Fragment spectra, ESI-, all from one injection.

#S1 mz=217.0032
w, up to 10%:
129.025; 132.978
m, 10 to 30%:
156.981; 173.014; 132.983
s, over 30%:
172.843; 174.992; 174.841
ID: Likely inorganic or metal-containing ion. (p = 0.80). Elutes at 0.7 min.

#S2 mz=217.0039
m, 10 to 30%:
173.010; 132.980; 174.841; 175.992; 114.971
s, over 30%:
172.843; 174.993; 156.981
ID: Likely inorganic or metal-containing ion. This scan alone may not settle the call. (p = 0.78). Elutes at 0.7 min.

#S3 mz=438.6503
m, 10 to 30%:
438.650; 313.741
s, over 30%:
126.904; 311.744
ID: Likely inorganic or metal-containing ion. This scan alone may not settle the call. (p = 0.78). Elutes at 0.7 min.

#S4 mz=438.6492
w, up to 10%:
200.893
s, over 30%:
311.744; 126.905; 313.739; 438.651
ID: Likely inorganic or metal-containing ion. This scan alone may not settle the call. (p = 0.78). Elutes at 0.8 min.

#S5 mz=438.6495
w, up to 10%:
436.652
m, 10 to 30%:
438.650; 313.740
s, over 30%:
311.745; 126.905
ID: Likely inorganic or metal-containing ion. This scan alone may not settle the call. (p = 0.78). Elutes at 0.8 min.

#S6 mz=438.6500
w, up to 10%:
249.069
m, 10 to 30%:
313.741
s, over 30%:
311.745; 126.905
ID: Likely inorganic or metal-containing ion. This scan alone may not settle the call. (p = 0.78). Elutes at 0.8 min.

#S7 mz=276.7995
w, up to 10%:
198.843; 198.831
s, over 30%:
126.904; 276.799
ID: Likely inorganic or metal-containing ion. This scan alone may not settle the call. (p = 0.78). Elutes at 0.8 min.

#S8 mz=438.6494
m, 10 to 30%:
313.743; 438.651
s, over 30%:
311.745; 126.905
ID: Likely inorganic or metal-containing ion. This scan alone may not settle the call. (p = 0.78). Elutes at 0.9 min.

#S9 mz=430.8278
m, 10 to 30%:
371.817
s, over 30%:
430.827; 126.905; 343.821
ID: Likely inorganic or metal-containing ion. (p = 0.80). Elutes at 4.9 min.

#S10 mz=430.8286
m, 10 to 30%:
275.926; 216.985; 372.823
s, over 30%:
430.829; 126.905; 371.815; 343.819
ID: Likely inorganic or metal-containing ion. (p = 0.80). Elutes at 4.9 min.

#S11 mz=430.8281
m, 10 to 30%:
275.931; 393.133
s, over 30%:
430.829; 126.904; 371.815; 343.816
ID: Likely inorganic or metal-containing ion. (p = 0.80). Elutes at 4.9 min.

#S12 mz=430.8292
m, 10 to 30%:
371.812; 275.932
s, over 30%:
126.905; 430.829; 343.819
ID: Likely inorganic or metal-containing ion. (p = 0.80). Elutes at 4.9 min.

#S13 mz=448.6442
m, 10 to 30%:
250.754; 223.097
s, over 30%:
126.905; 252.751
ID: Likely inorganic or metal-containing ion. This scan alone may not settle the call. (p = 0.78). Elutes at 5.0 min.

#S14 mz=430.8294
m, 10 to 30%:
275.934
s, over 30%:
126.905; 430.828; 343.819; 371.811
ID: Likely inorganic or metal-containing ion. (p = 0.80). Elutes at 5.0 min.

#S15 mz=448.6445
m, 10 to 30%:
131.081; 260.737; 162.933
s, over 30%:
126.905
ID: Likely inorganic or metal-containing ion. This scan alone may not settle the call. (p = 0.78). Elutes at 5.0 min.

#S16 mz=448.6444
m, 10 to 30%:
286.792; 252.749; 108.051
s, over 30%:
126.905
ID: Likely inorganic or metal-containing ion. (p = 0.80). Elutes at 5.0 min.

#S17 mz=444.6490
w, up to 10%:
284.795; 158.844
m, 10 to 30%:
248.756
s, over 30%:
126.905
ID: Likely inorganic or metal-containing ion. This scan alone may not settle the call. (p = 0.78). Elutes at 5.0 min.

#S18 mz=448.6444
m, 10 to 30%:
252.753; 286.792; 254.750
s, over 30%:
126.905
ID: Likely inorganic or metal-containing ion. (p = 0.80). Elutes at 5.1 min.

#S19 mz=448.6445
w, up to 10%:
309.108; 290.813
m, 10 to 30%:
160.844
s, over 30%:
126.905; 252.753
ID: Likely inorganic or metal-containing ion. This scan alone may not settle the call. (p = 0.78). Elutes at 5.1 min.

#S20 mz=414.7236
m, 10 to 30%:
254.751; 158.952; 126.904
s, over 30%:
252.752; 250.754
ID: Likely inorganic or metal-containing ion. (p = 0.80). Elutes at 5.1 min.

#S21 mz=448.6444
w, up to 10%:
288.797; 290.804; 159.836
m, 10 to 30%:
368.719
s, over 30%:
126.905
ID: Likely inorganic or metal-containing ion. This scan alone may not settle the call. (p = 0.78). Elutes at 5.1 min.

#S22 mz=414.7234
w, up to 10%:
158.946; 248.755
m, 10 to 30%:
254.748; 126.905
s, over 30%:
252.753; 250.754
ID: Likely inorganic or metal-containing ion. (p = 0.80). Elutes at 5.1 min.

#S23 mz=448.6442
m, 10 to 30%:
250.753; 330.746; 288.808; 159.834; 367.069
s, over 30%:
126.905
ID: Likely inorganic or metal-containing ion. This scan alone may not settle the call. (p = 0.78). Elutes at 5.2 min.

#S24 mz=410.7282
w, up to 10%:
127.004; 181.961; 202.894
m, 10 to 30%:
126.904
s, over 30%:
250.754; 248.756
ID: Likely inorganic or metal-containing ion. (p = 0.80). Elutes at 5.2 min.

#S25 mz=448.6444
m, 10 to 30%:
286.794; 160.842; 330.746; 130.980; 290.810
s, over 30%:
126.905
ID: Likely inorganic or metal-containing ion. This scan alone may not settle the call. (p = 0.78). Elutes at 5.2 min.

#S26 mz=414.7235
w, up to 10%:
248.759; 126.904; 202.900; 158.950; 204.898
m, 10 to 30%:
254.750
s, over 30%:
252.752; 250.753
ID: Likely inorganic or metal-containing ion. (p = 0.80). Elutes at 5.2 min.

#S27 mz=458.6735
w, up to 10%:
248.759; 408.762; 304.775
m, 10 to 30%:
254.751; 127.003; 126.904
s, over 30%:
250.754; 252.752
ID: Likely inorganic or metal-containing ion. (p = 0.80). Elutes at 5.2 min.

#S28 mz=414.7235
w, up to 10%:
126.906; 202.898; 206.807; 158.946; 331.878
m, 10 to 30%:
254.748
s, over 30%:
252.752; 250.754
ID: Likely inorganic or metal-containing ion. (p = 0.80). Elutes at 5.2 min.

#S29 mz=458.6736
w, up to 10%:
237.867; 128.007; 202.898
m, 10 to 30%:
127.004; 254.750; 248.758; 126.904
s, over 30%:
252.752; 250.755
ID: Likely inorganic or metal-containing ion. (p = 0.80). Elutes at 5.2 min.

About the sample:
Organism or sample type: Asparagopsis taxiformis
MS platform: Bruker timsTOF
Study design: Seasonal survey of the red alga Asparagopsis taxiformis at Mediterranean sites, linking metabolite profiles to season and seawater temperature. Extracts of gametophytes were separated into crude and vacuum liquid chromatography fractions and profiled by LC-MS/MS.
Extract: crude extract
Sampling year: 2021
Material: gametophyte thalli
Time: Winter
Study: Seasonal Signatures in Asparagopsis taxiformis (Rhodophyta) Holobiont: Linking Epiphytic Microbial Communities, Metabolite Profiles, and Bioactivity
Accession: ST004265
